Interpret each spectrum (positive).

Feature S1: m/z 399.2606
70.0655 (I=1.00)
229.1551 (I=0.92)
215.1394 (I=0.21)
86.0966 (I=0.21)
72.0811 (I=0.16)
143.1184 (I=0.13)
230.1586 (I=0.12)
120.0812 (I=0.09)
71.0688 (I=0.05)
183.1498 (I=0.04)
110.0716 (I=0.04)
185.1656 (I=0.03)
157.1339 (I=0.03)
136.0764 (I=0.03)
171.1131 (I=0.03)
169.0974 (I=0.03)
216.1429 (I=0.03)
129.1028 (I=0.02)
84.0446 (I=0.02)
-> [M+H]+ of C19H34N4O5; a weak lead is CCC(C)C(NC(=O)C1CCCN1C(=O)C(NC(=O)C(C)N)C(C)C)C(=O)O or something close to it. Likely class: Polypeptides. Confidence 0.52. RT 2.0 min.
Possible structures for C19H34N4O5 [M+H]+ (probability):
- CCC(C)C(NC(=O)C1CCCN1C(=O)C(NC(=O)C(C)N)C(C)C)C(=O)O, p=0.12
- CCC(C)C(NC(=O)C1CCCN1C(=O)C(C)NC(=O)C(N)C(C)C)C(=O)O (in silico), p=0.04
- not listed, p=0.84

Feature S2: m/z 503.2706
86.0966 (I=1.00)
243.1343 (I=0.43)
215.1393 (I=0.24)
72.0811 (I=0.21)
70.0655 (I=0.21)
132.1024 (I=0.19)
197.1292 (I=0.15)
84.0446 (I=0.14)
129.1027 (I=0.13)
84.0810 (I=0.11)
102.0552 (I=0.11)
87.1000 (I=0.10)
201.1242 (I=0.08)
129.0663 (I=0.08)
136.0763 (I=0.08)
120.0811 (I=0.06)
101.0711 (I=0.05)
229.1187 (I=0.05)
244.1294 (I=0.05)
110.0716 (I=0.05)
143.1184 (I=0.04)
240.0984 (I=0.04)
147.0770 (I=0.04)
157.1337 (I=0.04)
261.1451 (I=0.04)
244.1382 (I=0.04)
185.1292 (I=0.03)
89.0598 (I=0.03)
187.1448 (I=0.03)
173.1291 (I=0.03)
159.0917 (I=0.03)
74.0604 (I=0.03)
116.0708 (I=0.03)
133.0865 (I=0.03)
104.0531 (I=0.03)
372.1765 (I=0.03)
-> Peaks explained: 243.1343 C11H19N2O4+, 215.1393 C10H19N2O3+, 86.0966 C5H12N+. Best ion formula, uncertain: C22H39N4O9+. Confidence 0.74. RT 2.2 min.

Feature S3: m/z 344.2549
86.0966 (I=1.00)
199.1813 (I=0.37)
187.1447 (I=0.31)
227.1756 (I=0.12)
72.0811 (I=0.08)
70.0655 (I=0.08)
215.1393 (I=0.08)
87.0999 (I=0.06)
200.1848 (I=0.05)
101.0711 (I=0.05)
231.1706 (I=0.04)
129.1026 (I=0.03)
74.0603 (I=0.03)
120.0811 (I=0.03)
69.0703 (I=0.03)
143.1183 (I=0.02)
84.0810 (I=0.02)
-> [M+H]+ of C17H33N3O4; a weak lead is Leu-Ile-Val, CCC(C)C(NC(=O)C(N)CC(C)C)C(=O)NC(C(=O)O)C(C)C or something close to it. Confidence 0.52. RT 2.2 min.
Possible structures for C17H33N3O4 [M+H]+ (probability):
- Leu-Leu-Val, CC(C)CC(N)C(=O)NC(CC(C)C)C(=O)NC(C(=O)O)C(C)C, p=0.05
- Ile-Leu-Val, CCC(C)C(N)C(=O)NC(CC(C)C)C(=O)NC(C(=O)O)C(C)C, p=0.03
- Leu-Ile-Val, CCC(C)C(NC(=O)C(N)CC(C)C)C(=O)NC(C(=O)O)C(C)C, p=0.03
- not listed, p=0.89

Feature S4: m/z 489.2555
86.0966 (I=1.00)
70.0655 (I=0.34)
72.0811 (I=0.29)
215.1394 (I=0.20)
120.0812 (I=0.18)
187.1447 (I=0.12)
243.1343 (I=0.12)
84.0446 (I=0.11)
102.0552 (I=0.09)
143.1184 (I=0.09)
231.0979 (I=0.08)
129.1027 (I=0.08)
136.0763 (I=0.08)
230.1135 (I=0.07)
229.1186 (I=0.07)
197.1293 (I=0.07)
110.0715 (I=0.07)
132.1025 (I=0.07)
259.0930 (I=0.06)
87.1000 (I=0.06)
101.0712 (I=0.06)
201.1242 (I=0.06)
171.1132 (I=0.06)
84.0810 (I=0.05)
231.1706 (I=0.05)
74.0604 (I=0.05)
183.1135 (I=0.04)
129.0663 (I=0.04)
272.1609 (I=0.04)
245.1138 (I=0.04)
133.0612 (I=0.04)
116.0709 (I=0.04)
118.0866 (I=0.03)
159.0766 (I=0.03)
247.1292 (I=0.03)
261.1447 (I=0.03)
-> Peaks explained: 86.0966 C5H12N+, 70.0655 C4H8N+. Ion C21H37N4O9+, likely [M+H]+ of C21H36N4O9; structure open. Likely class: Polypeptides. Confidence 0.89. RT 2.0 min.

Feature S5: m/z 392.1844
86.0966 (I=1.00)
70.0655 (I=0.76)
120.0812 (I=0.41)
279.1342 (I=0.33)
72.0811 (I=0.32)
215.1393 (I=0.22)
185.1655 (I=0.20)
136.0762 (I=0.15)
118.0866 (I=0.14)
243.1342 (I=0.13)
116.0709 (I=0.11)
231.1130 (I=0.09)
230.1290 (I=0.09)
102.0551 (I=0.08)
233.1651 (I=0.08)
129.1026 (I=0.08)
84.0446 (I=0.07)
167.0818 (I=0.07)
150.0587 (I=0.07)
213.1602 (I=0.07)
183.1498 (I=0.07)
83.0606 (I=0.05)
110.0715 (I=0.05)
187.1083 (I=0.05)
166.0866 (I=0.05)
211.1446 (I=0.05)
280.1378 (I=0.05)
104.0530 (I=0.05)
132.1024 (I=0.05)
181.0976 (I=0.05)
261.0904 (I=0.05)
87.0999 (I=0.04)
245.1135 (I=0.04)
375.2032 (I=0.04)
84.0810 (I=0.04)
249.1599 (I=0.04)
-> Ion C16H30N3O6S+, likely [M+H]+ of C16H29N3O6S; structure open. Confidence 0.84. RT 1.9 min.
Possible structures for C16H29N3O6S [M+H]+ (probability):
- Ile-Glu-Met, CCC(C)C(N)C(=O)NC(CCC(=O)O)C(=O)NC(CCSC)C(=O)O, p=0.47
- not listed, p=0.53

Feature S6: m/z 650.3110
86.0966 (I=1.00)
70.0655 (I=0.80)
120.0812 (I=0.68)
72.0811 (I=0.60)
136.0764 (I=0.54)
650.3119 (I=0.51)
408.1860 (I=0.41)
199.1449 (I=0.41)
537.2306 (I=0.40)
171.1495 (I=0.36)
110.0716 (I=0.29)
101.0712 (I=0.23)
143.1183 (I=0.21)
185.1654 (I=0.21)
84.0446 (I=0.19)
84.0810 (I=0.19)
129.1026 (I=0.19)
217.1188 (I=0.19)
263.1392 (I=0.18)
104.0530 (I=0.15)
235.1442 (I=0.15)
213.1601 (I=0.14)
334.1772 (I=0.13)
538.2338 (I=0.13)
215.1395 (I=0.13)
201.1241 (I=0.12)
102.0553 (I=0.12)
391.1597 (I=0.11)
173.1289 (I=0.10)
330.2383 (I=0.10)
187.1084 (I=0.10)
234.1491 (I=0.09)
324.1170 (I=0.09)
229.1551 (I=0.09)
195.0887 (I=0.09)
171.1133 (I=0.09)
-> Ion C27H45N7NaO10+, likely [M+Na]+ of C27H45N7O10; structure open. Likely class: Carboxylic acids and derivatives. Another ion of the same compound would help confirm this. Confidence 0.85. RT 2.1 min.

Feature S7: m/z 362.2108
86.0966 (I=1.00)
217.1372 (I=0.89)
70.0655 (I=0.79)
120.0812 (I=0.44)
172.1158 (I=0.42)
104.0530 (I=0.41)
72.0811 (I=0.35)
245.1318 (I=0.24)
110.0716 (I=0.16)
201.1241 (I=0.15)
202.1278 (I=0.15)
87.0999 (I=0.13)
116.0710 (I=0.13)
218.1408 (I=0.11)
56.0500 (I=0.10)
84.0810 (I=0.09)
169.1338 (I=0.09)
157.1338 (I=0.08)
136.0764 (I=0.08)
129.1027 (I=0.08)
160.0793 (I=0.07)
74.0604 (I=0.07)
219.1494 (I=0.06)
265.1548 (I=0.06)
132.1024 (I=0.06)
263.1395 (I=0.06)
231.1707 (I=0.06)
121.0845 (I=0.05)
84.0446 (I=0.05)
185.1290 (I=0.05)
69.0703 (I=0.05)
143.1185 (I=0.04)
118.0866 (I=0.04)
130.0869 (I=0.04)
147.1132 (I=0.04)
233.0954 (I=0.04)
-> Ion C16H32N3O4S+, likely [M+H]+ of C16H31N3O4S; structure open. Confidence 0.83. RT 2.1 min.
Possible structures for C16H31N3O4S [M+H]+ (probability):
- Met-Ile-Val, CCC(C)C(NC(=O)C(N)CCSC)C(=O)NC(C(=O)O)C(C)C, p=0.11
- Met-Leu-Val, CSCCC(N)C(=O)NC(CC(C)C)C(=O)NC(C(=O)O)C(C)C, p=0.09
- not listed, p=0.80

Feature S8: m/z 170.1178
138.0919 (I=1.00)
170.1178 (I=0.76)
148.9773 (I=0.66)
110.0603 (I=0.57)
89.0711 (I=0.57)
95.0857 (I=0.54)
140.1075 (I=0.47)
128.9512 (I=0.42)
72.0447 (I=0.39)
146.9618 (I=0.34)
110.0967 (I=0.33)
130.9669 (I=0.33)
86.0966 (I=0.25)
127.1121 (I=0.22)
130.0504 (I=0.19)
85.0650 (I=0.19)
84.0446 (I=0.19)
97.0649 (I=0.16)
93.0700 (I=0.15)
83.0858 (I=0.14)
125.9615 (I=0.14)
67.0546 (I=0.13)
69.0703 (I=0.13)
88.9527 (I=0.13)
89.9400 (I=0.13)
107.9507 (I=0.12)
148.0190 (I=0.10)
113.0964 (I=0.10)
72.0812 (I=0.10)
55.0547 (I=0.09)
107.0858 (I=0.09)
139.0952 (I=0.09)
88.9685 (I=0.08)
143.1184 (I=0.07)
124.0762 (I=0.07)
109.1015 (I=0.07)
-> Losses from the precursor: CH2O to 140.1075, CH4O to 138.0919, C2H4O2 to 110.0967, C2H5NO2 to 95.0857. Ion C9H16NO2+, likely [M+H]+ of C9H15NO2; structure open. A better scan would help confirm this. Confidence 0.79. RT 2.1 min.

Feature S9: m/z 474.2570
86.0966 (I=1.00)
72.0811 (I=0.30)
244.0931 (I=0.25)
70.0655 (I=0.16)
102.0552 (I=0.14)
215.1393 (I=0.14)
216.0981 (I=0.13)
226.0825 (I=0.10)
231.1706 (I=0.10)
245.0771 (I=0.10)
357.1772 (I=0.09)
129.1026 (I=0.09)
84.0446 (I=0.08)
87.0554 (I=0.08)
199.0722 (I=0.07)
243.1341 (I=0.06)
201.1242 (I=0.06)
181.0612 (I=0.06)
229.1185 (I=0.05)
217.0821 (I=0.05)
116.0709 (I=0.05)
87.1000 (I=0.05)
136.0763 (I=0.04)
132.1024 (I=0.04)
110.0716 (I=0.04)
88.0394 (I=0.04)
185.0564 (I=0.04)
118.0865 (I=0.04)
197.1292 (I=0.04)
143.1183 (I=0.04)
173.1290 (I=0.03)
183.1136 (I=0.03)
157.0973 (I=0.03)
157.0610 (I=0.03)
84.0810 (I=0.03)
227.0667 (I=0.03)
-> Ion C20H36N5O8+, likely [M+H]+ of C20H35N5O8; structure open. A better scan would help confirm this. Confidence 0.85. RT 1.9 min.

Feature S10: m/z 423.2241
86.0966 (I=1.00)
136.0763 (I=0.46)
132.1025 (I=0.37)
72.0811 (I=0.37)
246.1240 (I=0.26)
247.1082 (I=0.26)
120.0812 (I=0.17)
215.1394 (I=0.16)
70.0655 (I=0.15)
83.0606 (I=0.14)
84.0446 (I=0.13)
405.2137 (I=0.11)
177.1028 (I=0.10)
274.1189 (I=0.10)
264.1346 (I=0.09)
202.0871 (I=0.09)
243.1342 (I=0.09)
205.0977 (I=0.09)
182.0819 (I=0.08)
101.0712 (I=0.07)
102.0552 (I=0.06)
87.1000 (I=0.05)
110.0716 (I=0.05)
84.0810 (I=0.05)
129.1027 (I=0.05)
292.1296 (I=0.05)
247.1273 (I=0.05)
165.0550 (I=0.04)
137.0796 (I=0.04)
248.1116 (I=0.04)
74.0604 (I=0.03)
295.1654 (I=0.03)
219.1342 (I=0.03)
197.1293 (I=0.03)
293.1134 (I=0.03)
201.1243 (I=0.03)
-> Losses from the precursor: H2O to 405.2137. Main product ions: 136.0763 C8H10NO+, 86.0966 C5H12N+. [M+H]+ of C20H30N4O6; a weak lead is Gln-Tyr-Ile, CCC(C)C(NC(=O)C(Cc1ccc(O)cc1)NC(=O)C(N)CCC(N)=O)C(=O)O or something close to it. Confidence 0.51. RT 1.9 min.
Possible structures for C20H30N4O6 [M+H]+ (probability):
- Gln-Tyr-Leu, CC(C)CC(NC(=O)C(Cc1ccc(O)cc1)NC(=O)C(N)CCC(N)=O)C(=O)O, p=0.17
- Gln-Tyr-Ile, CCC(C)C(NC(=O)C(Cc1ccc(O)cc1)NC(=O)C(N)CCC(N)=O)C(=O)O, p=0.14
- not listed, p=0.69

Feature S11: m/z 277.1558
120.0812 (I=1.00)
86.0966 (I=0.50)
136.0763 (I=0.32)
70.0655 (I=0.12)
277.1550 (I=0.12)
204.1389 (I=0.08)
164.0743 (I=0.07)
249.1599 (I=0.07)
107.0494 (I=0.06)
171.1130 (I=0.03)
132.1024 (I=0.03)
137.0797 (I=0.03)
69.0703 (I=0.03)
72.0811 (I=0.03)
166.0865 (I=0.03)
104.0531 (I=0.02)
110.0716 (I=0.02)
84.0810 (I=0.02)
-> Likely Cyclo(Tyr-Leu), CC(C)CC1NC(=O)C(Cc2ccc(O)cc2)NC1=O or a close isomer (C15H20N2O3, [M+H]+). Likely class: Carboxylic acids and derivatives. Confidence 0.77. RT 2.2 min.
Possible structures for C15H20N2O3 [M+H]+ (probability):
- Cyclo(Tyr-Leu), CC(C)CC1NC(=O)C(Cc2ccc(O)cc2)NC1=O, p=0.42
- CCC(C)C1NC(=O)C(Cc2ccc(O)cc2)NC1=O, p=0.07
- not listed, p=0.51

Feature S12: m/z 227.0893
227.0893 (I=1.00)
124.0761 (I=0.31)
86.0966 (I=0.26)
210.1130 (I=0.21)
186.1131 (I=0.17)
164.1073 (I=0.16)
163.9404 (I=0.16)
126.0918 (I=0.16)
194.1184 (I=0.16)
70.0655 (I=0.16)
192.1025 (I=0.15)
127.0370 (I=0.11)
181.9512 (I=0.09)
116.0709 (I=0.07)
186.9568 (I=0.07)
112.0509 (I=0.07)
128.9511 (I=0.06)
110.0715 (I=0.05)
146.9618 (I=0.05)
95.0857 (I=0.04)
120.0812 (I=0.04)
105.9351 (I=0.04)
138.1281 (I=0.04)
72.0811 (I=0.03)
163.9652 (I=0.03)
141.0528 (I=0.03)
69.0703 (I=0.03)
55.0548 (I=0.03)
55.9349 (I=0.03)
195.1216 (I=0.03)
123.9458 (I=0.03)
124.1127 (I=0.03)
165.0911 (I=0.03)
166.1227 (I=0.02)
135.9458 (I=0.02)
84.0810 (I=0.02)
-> Fragments with one fitting formula: 124.0761 C7H10NO+, 116.0709 C5H10NO2+, 112.0509 C4H6N3O+, 110.0715 C5H8N3+, 70.0655 C4H8N+. Commonly read as 110.0715 (histidine immonium), 70.0655 (proline immonium), though other structures fit. No confident formula. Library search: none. RT 2.2 min.

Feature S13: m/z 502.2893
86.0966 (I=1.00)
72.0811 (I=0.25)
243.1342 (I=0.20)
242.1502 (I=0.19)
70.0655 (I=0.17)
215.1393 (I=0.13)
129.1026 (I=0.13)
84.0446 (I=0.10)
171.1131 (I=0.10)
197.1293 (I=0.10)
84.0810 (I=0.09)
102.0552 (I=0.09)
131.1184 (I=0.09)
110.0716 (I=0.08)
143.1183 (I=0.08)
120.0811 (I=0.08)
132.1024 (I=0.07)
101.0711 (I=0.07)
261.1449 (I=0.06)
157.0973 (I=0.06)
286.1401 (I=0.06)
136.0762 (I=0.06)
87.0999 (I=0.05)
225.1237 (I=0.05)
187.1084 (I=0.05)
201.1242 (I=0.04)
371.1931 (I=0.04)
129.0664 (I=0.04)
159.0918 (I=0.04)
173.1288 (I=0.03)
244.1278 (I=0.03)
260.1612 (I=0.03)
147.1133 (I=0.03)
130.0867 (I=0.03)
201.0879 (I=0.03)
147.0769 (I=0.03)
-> Assigned ions: 86.0966 C5H12N+, 72.0811 C4H10N+. Best ion formula, uncertain: C22H40N5O8+. Confidence 0.68. RT 2.0 min.

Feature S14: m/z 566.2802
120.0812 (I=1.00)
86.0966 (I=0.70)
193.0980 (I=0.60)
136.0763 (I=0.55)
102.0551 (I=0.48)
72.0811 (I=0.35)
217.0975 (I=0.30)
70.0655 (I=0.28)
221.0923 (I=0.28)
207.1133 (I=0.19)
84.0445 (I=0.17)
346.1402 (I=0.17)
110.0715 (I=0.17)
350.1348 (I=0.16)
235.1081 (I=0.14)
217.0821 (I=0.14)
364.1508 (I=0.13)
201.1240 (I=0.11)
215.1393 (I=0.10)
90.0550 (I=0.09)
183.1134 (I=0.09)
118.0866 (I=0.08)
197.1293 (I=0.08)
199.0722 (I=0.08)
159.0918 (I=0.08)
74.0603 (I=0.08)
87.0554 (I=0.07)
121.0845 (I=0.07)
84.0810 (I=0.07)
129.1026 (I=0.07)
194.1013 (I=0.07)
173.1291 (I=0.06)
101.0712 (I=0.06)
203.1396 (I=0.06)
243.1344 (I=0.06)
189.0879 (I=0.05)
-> Fragments with one fitting formula: 136.0763 C8H10NO+, 120.0812 C8H10N+, 102.0551 C4H8NO2+, 86.0966 C5H12N+, 72.0811 C4H10N+. Commonly read as 136.0763 (tyrosine immonium), 120.0812 (phenylalanine immonium), 86.0966 (leucine or isoleucine immonium), though other structures fit. No confident formula. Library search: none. RT 2.1 min.

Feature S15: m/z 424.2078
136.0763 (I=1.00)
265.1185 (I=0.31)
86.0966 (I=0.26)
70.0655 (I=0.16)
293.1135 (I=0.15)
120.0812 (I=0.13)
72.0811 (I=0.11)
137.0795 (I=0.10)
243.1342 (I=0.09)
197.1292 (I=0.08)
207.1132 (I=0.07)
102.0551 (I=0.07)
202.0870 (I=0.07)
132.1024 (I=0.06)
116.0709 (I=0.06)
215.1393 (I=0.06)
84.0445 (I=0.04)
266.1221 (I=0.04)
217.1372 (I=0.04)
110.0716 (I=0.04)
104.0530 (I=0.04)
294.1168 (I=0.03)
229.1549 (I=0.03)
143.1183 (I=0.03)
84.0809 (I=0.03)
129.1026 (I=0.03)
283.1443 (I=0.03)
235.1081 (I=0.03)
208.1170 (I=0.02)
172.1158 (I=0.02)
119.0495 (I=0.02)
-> [M+H]+ of C20H29N3O7; a weak lead is Tyr-Ile-Glu, CCC(C)C(NC(=O)C(N)Cc1ccc(O)cc1)C(=O)NC(CCC(=O)O)C(=O)O or something close to it. Confidence 0.51. RT 2.1 min.

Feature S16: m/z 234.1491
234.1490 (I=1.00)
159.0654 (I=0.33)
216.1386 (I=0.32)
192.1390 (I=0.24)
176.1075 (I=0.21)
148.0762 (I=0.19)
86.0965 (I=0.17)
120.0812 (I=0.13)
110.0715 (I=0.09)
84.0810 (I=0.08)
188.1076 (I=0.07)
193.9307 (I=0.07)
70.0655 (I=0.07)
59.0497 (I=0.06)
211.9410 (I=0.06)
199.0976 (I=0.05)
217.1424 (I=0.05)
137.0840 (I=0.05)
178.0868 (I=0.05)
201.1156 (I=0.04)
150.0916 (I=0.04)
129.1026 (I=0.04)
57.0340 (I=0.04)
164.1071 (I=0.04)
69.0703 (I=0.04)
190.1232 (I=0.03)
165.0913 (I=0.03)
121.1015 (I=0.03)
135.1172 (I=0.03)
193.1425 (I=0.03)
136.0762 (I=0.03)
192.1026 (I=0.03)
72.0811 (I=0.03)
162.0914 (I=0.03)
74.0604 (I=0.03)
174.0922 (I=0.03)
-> Losses from the precursor: H2O to 216.1386, C2H2O to 192.1390, C2H6O to 188.1076, C4H8 to 178.0868. Ion formula C14H20NO2+; adduct and structure open. Confidence 1.00. RT 2.1 min.

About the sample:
Sample origin: Mus musculus
Acquired on: Q-Exactive
Study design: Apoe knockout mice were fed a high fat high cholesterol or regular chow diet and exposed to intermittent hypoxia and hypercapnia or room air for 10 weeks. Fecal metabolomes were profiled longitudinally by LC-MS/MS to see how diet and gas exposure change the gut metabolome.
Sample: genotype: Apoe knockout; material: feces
Dataset: ApoEKO IHC mousegut
